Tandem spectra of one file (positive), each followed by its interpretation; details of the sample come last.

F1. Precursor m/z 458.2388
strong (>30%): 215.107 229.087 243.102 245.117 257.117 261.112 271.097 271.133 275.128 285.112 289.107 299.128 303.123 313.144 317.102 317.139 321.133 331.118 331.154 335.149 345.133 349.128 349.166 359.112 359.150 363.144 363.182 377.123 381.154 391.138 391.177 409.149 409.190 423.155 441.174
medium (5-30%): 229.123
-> Ion C22H36NO9+, likely [M+NH4]+ of C22H32O9; structure open. Much of the strong signal is not assigned to this ion. Eluted at 7.7 min.

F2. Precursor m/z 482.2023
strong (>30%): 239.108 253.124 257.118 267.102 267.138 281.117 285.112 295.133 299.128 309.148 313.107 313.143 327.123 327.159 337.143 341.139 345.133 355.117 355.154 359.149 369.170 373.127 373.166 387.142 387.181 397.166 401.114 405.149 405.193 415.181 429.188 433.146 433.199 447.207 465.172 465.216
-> Ion C23H32NO10+, likely [M+NH4]+ of C23H28O10; structure open. Eluted at 7.8 min.

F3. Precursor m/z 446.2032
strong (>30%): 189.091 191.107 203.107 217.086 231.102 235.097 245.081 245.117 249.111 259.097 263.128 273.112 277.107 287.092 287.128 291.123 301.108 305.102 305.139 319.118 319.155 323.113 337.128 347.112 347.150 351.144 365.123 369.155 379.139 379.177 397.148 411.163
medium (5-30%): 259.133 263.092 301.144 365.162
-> Ion C20H32NO10+, likely [M+NH4]+ of C20H28O10; structure open. Eluted at 7.8 min.
Peaks: 189.091 = C12H13O2+; 191.107 = C12H15O2+; 203.107 = C13H15O2+; 217.086 = C13H13O3+; 231.102 = C14H15O3+; 235.097 = C13H15O4+; 245.081 = C14H13O4+; 245.117 = C15H17O3+; 263.128 = C15H19O4+; 287.128 = C17H19O4+; 301.108 = C17H17O5+; 301.144 = C18H21O4+; 305.139 = C17H21O5+; 319.118 = C17H19O6+; 319.155 = C18H23O5+; 337.128 = C17H21O7+; 347.112 = C18H19O7+ (C2H13NO3 lost); 347.150 = C19H23O6+ (CH9NO4 lost); 351.144 = C18H23O7+ (C2H9NO3 lost); 365.123 = C18H21O8+ (C2H11NO2 lost); 369.155 = C18H25O8+ (C2H7NO2 lost); 379.139 = C19H23O8+ (CH9NO2 lost)

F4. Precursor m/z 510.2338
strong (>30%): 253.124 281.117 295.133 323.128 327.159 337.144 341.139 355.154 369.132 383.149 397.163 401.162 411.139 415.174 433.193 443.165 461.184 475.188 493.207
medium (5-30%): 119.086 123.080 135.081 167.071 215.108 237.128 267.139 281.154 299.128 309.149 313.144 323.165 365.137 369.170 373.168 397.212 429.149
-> The ion is C25H36NO10+. Eluted at 7.9 min.

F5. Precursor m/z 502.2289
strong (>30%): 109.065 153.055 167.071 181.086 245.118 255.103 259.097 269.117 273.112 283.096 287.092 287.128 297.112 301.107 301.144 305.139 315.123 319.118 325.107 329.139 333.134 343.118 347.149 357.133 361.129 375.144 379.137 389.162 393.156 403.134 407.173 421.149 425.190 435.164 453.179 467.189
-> Reads as calcium adduct ion (CaC18H39N4O8Na+). Eluted at 7.9 min.

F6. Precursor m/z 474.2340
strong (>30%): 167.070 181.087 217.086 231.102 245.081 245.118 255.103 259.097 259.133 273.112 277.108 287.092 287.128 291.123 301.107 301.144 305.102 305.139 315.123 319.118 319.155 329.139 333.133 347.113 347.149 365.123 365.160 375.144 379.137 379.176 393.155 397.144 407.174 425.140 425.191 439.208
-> Tentative composition C22H36NO10+. Much of the strong signal is not assigned to this ion. Eluted at 8.1 min.

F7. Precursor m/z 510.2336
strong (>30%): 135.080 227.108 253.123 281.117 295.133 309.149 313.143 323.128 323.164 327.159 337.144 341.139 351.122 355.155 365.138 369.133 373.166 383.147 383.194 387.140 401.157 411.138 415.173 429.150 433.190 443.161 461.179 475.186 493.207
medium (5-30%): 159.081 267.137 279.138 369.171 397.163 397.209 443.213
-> The ion is C25H36NO10+. Eluted at 8.3 min.

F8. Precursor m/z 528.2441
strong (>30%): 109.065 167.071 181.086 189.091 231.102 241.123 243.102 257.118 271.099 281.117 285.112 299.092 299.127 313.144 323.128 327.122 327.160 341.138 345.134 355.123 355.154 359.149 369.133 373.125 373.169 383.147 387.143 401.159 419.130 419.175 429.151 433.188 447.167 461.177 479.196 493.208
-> Tentative composition C25H38NO11+. Eluted at 8.3 min.

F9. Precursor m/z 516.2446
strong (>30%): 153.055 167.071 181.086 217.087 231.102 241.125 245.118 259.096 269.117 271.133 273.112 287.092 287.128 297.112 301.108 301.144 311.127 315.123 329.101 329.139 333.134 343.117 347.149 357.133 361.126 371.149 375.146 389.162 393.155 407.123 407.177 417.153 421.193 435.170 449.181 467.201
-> Tentative composition C24H38NO11+. Another ion of the same compound would help confirm this. Eluted at 8.4 min.

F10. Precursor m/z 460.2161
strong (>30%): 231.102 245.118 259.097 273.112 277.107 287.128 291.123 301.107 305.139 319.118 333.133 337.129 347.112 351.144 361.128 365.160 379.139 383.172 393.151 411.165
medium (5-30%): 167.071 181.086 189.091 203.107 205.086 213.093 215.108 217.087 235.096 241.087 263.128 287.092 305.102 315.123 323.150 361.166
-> Ion C21H34NO10+, likely [M+NH4]+ of C21H30O10; structure open. Eluted at 8.5 min.
Peaks: 167.071 = C9H11O3+; 181.086 = C10H13O3+; 189.091 = C12H13O2+; 203.107 = C13H15O2+; 205.086 = C12H13O3+; 215.108 = C14H15O2+; 217.087 = C13H13O3+; 231.102 = C14H15O3+; 235.096 = C13H15O4+; 241.087 = C15H13O3+; 245.118 = C15H17O3+; 263.128 = C15H19O4+; 315.123 = C18H19O5+; 323.150 = C17H23O6+; 333.133 = C18H21O6+; 347.112 = C18H19O7+; 351.144 = C18H23O7+; 361.128 = C19H21O7+ (C2H13NO3 lost); 361.166 = C20H25O6+ (CH9NO4 lost); 365.160 = C19H25O7+ (C2H9NO3 lost); 379.139 = C19H23O8+ (C2H11NO2 lost); 383.172 = C19H27O8+ (C2H7NO2 lost); 411.165 = C20H27O9+ (CH7NO lost)

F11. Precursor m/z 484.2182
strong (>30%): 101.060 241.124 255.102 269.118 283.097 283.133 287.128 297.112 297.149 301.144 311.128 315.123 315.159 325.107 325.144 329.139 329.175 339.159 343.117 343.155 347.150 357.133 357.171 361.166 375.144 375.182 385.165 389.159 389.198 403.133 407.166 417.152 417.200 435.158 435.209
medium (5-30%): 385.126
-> Tentative composition C23H34NO10+. The call may need more than this one scan. Eluted at 8.6 min.
Peaks: 101.060 = C5H9O2+; 241.124 = C16H17O2+; 255.102 = C16H15O3+; 287.128 = C17H19O4+; 301.144 = C18H21O4+; 315.159 = C19H23O4+; 325.144 = C20H21O4+; 329.175 = C20H25O4+; 339.159 = C21H23O4+; 343.155 = C20H23O5+; 347.150 = C19H23O6+; 357.133 = C20H21O6+; 357.171 = C21H25O5+; 361.166 = C20H25O6+; 375.144 = C20H23O7+; 385.165 = C22H25O6+ (CH9NO4 lost); 389.159 = C21H25O7+ (C2H9NO3 lost); 389.198 = C22H29O6+ (CH5NO4 lost); 417.200 = C19H31NO9+•

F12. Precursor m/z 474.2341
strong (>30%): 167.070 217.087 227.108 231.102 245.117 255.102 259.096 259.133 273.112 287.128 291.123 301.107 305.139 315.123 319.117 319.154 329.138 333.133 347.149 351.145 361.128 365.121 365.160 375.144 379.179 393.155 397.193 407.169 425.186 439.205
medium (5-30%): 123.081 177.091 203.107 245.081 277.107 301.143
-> Tentative composition C22H36NO10+. Eluted at 8.8 min.

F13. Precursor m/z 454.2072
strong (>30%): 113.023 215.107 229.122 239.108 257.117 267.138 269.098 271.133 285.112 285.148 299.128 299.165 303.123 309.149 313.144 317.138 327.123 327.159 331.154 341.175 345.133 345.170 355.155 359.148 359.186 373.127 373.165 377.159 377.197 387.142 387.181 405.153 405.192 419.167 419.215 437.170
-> Ion C22H32NO9+, likely [M+NH4]+ of C22H28O9; structure open. Eluted at 8.8 min.
Peaks: 113.023 = C5H5O3+; 215.107 = C14H15O2+; 229.122 = C15H17O2+; 257.117 = C16H17O3+; 271.133 = C17H19O3+; 285.148 = C18H21O3+; 299.165 = C19H23O3+; 303.123 = C17H19O5+; 309.149 = C20H21O3+; 313.144 = C19H21O4+; 317.138 = C18H21O5+; 327.123 = C19H19O5+; 327.159 = C20H23O4+; 331.154 = C19H23O5+; 341.175 = C21H25O4+; 345.133 = C19H21O6+; 345.170 = C20H25O5+; 355.155 = C21H23O5+ (CH9NO4 lost); 359.148 = C20H23O6+ (C2H9NO3 lost); 359.186 = C21H27O5+ (CH5NO4 lost); 373.165 = C21H25O6+ (CH7NO3 lost); 377.159 = C20H25O7+ (C2H7NO2 lost); 377.197 = C21H29O6+ (CH3NO3 lost)

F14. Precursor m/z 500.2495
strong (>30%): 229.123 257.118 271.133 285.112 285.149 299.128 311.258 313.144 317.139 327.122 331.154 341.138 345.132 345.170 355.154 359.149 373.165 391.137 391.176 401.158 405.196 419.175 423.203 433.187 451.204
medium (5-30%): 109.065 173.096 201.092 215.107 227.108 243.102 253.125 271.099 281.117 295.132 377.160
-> Tentative composition C24H38NO10+. Eluted at 9.0 min.

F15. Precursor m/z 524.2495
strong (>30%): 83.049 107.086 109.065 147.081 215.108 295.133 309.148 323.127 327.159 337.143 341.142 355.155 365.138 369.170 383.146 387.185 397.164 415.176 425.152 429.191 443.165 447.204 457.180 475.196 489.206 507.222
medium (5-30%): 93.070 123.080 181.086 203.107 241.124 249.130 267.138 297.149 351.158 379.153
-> Tentative composition C26H38NO10+. The call may need more than this one scan. Eluted at 9.1 min.
Peaks: 83.049 = C5H7O+; 93.070 = C7H9+; 107.086 = C8H11+; 109.065 = C7H9O+; 123.080 = C8H11O+; 147.081 = C10H11O+; 181.086 = C10H13O3+; 203.107 = C13H15O2+; 215.108 = C14H15O2+; 267.138 = C18H19O2+; 297.149 = C19H21O3+; 327.159 = C20H23O4+; 397.164 = C23H25O6+; 415.176 = C23H27O7+; 429.191 = C24H29O7+ (C2H9NO3 lost); 447.204 = C24H31O8+ (C2H7NO2 lost); 475.196 = C25H31O9+ (CH7NO lost); 507.222 = C26H35O10+ (NH3 lost)

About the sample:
Source given for the study: Ocean Environmental Samples
Mass spectrometer: Q Exactive
Run details: method: Q Exactive LC-MS
Project: 220420 PlumesBlooms EnvMetabOrbi
Repository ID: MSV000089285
